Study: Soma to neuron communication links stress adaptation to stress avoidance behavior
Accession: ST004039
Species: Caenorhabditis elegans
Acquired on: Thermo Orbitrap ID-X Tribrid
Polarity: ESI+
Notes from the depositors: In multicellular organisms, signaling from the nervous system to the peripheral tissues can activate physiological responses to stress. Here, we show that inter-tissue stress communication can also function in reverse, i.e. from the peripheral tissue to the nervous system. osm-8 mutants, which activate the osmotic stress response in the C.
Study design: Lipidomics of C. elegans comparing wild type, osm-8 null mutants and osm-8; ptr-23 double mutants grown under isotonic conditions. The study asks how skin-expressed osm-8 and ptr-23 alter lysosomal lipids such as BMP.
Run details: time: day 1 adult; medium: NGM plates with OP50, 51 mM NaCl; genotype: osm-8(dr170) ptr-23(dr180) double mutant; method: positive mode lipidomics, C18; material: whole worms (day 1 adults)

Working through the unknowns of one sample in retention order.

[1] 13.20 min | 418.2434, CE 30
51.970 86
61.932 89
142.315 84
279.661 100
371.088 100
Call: Best ion formula, uncertain: C20H36NO8+. This scan alone may not settle the call. Much of the strong signal is not assigned to this ion. The spectrum may be mixed.

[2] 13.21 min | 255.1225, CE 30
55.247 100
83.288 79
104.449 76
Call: Best ion formula, uncertain: C13H19O5+. This scan alone may not settle the call. Much of the strong signal is not assigned to this ion. The spectrum may be mixed.

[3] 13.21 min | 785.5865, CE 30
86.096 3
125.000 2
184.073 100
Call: Ion C44H83NO8P+, likely [M+H]+ of C44H82NO8P; structure open. The selected precursor is its M+1 isotope peak. The spectrum may be mixed.

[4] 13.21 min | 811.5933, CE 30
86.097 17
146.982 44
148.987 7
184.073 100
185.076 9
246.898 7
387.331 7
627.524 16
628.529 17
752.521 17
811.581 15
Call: Best ion formula, uncertain: C45H84N2O8P+.
Peaks: 86.097 = C5H12N+ | 184.073 = C5H15NO4P+ | 628.529 = C40H70NO4+ | 752.521 = C42H75NO8P+ (loss of C3H9N)

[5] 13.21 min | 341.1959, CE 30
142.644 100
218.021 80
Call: Best ion formula, uncertain: C18H29O6+. This scan alone may not settle the call. Much of the strong signal is not assigned to this ion.

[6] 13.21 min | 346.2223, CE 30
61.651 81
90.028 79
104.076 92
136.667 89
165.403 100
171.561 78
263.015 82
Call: Best ion formula, uncertain: C17H32NO6+. This scan alone may not settle the call. Much of the strong signal is not assigned to this ion.

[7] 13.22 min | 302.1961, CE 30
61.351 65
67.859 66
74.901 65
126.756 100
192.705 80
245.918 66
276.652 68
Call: The ion is C15H28NO5+. This scan alone may not settle the call. Much of the strong signal is not assigned to this ion.

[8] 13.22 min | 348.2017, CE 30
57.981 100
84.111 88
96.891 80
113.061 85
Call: Best ion formula, uncertain: C16H30NO7+. Another ion of the same compound would help confirm this. Much of the strong signal is not assigned to this ion.
